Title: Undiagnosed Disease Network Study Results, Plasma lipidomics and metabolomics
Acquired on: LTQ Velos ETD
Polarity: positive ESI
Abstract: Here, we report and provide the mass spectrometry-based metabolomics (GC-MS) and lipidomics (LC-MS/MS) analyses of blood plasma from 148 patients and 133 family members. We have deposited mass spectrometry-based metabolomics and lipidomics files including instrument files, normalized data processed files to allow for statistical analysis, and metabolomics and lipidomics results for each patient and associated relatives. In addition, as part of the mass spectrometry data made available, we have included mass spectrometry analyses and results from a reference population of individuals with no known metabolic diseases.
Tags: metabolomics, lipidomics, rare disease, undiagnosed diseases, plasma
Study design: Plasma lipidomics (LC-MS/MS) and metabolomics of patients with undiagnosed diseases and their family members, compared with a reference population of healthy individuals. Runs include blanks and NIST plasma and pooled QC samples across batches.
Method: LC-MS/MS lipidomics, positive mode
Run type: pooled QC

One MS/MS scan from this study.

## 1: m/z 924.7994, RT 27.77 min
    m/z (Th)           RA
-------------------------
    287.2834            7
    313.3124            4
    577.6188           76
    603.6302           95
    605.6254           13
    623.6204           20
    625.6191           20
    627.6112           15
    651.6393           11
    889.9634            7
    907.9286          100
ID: Ion formula C59H106NO6+; adduct and structure open. This scan alone may not settle the call.
